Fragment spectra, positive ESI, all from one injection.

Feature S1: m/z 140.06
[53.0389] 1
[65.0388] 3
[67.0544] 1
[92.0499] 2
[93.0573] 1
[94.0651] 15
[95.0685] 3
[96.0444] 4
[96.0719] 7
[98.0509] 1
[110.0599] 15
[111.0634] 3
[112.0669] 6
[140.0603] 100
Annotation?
Fragments with one fitting formula: 96.0444 C5H6NO+, 92.0499 C6H6N+, 67.0544 C5H7+, 65.0388 C5H5+. Retention time: 10.2 min.

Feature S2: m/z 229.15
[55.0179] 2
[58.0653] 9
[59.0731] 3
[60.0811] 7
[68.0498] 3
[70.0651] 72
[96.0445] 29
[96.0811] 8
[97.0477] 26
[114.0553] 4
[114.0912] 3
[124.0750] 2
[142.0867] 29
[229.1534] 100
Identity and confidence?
Fragments with one fitting formula: 96.0811 C6H10N+, 70.0651 C4H8N+, 60.0811 C3H10N+, 58.0653 C3H8N+. Commonly read as 70.0651 (proline immonium), though other structures fit. Retention time: 10.2 min.

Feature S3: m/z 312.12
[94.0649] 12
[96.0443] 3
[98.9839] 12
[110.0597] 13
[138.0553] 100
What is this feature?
Fragments with one fitting formula: 138.0553 C7H8NO2+, 110.0597 C6H8NO+, 94.0649 C6H8N+. Retention time: 10.1 min.

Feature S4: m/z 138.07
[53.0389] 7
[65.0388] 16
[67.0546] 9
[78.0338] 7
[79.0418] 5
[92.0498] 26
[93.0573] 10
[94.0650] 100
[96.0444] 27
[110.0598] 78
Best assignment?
Unassigned. Retention time: 10.2 min.

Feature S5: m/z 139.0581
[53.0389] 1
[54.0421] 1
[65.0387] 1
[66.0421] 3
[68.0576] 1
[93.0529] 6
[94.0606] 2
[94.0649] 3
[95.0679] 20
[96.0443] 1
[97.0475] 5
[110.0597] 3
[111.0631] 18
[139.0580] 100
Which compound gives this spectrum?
Ion formula C7H8NO2+; adduct and structure open. The selected precursor is its M+1 isotope peak. Retention time: 10.2 min.

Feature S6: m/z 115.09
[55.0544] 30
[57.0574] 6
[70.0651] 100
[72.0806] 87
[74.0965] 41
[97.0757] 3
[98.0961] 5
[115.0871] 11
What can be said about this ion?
No annotation. Retention time: 10.2 min.

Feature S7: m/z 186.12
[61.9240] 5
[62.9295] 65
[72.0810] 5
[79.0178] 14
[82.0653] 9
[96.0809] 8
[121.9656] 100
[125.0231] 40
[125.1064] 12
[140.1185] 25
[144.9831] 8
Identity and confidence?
Fragments with one fitting formula: 72.0810 C4H10N+. Retention time: 10.0 min.

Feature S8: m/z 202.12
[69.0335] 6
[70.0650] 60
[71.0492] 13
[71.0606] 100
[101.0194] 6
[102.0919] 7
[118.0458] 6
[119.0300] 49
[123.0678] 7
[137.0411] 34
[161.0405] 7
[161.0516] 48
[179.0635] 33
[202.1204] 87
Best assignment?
Fragments with one fitting formula: 71.0606 C3H7N2+, 71.0492 C4H7O+, 70.0650 C4H8N+, 69.0335 C4H5O+. Commonly read as 70.0650 (proline immonium), though other structures fit. Retention time: 10.1 min.

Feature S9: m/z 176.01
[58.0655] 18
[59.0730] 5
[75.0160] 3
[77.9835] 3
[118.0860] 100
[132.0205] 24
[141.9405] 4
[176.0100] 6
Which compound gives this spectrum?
No annotation. Retention time: 10.1 min.

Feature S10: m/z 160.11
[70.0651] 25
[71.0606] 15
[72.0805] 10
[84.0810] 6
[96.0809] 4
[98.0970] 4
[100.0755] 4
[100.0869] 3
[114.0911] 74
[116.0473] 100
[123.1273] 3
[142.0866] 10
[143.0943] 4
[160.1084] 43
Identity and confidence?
Fragments with one fitting formula: 84.0810 C5H10N+, 72.0805 C4H10N+, 71.0606 C3H7N2+, 70.0651 C4H8N+. Commonly read as 70.0651 (proline immonium), though other structures fit. Retention time: 10.0 min.

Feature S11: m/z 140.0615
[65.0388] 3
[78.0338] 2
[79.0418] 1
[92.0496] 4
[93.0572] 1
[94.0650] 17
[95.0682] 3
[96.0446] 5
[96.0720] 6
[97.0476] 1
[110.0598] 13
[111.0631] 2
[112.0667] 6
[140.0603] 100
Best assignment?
Tentative composition C7H8NO2+. The selected precursor is its M+2 isotope peak. Estimated probability 0.82. Retention time: 10.2 min.

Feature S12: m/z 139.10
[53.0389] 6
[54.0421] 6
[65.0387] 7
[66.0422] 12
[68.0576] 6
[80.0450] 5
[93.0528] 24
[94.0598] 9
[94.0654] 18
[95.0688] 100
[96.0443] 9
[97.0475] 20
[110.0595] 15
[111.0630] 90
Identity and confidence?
Fragments with one fitting formula: 96.0443 C5H6NO+, 94.0654 C6H8N+, 65.0387 C5H5+. Retention time: 10.2 min.

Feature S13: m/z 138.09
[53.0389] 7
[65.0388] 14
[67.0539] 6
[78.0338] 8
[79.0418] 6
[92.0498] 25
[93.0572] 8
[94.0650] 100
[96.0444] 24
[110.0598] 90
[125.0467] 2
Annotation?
Fragments with one fitting formula: 110.0598 C6H8NO+, 96.0444 C5H6NO+, 94.0650 C6H8N+, 92.0498 C6H6N+, 78.0338 C5H4N+, 67.0539 C5H7+, 65.0388 C5H5+, 53.0389 C4H5+. Retention time: 10.2 min.

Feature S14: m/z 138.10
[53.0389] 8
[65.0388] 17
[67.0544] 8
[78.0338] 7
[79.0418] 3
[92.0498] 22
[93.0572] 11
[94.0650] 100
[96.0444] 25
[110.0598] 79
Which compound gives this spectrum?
No annotation. Retention time: 10.3 min.

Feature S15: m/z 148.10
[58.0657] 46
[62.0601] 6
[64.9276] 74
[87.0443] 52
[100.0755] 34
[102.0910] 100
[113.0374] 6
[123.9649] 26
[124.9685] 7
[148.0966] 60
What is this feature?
No annotation. Retention time: 10.2 min.

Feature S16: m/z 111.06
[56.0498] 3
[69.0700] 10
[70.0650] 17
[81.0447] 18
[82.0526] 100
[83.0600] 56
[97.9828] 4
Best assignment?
Not annotated. Retention time: 10.1 min.

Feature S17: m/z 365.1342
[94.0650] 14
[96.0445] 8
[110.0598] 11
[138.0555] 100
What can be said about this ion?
Fragments with one fitting formula: 110.0598 C6H8NO+, 96.0445 C5H6NO+, 94.0650 C6H8N+. Retention time: 10.1 min.

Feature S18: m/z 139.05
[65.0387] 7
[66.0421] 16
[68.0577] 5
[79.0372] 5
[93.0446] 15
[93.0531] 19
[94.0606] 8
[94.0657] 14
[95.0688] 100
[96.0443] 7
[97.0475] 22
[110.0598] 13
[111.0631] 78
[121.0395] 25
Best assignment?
Fragments with one fitting formula: 96.0443 C5H6NO+, 93.0446 C5H5N2+, 65.0387 C5H5+. Retention time: 10.1 min.

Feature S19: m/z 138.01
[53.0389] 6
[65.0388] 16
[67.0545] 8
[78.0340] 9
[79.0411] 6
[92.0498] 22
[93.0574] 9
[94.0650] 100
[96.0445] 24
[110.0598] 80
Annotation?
Fragments with one fitting formula: 78.0340 C5H4N+. Retention time: 10.1 min.

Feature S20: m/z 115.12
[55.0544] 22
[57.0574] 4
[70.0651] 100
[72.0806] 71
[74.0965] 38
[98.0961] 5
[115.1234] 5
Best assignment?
Unassigned. Retention time: 10.2 min.

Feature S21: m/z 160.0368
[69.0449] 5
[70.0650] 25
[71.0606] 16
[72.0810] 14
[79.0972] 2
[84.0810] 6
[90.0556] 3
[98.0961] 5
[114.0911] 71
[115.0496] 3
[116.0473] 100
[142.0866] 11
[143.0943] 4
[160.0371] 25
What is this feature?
Fragments with one fitting formula: 71.0606 C3H7N2+, 69.0449 C3H5N2+. Retention time: 10.0 min.

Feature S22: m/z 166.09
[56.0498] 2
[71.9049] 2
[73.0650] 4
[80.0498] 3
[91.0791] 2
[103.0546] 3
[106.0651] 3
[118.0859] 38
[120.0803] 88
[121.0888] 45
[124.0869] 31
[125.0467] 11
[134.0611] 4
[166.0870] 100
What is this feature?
Fragments with one fitting formula: 118.0859 C5H12NO2+. Retention time: 10.1 min.

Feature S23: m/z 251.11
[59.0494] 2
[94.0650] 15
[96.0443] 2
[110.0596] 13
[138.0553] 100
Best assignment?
Fragments with one fitting formula: 138.0553 C7H8NO2+, 110.0596 C6H8NO+, 94.0650 C6H8N+. Retention time: 10.1 min.

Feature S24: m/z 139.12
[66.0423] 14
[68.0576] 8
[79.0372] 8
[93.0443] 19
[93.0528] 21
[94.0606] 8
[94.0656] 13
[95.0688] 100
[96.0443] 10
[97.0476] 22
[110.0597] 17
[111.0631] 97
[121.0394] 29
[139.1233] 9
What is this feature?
Unknown. Retention time: 10.1 min.

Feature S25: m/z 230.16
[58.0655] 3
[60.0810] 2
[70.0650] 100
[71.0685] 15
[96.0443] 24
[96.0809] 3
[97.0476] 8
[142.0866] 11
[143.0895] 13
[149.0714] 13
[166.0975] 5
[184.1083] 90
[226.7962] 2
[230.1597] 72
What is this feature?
No annotation. Retention time: 10.2 min.

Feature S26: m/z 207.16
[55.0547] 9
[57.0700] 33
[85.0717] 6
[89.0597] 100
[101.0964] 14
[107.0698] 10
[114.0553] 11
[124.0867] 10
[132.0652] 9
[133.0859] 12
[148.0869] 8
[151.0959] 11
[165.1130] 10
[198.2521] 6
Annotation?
Fragments with one fitting formula: 165.1130 C8H13N4+, 148.0869 C8H10N3+, 133.0859 C6H13O3+, 124.0867 C6H10N3+, 107.0698 C4H11O3+, 101.0964 C6H13O+, 89.0597 C4H9O2+, 57.0700 C4H9+. Commonly read as 89.0597 (polyethylene glycol unit), though other structures fit. Retention time: 10.2 min.

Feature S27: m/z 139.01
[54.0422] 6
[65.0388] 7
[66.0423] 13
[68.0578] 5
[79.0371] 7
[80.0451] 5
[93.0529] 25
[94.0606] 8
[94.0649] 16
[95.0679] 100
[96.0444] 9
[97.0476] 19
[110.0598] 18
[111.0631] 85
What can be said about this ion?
Fragments with one fitting formula: 65.0388 C5H5+. Retention time: 10.2 min.

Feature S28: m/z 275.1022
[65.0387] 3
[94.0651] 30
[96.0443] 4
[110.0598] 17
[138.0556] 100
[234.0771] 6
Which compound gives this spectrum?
Possibly a dimer of the ion at 138.0556. Fragments with one fitting formula: 110.0598 C6H8NO+, 94.0651 C6H8N+. Retention time: 10.1 min.

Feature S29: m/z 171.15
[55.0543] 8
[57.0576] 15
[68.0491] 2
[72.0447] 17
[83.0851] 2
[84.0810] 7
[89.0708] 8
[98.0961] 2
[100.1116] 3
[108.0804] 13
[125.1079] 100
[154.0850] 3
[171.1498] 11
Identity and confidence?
Fragments with one fitting formula: 89.0708 C3H9N2O+, 84.0810 C5H10N+, 72.0447 C3H6NO+, 55.0543 C4H7+. Retention time: 10.2 min.

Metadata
Organism or sample type: Homo sapiens
Instrument: Q Exactive
Study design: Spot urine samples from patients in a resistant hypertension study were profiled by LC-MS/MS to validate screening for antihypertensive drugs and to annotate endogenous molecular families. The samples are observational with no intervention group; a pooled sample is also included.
Clinical group: resistant hypertension patients
Method: pHILIC, Q Exactive, positive mode MS/MS
Extract: chloroform/methanol/water (1:3:1)
Material: urine
Smoking: ExSmoker
Study: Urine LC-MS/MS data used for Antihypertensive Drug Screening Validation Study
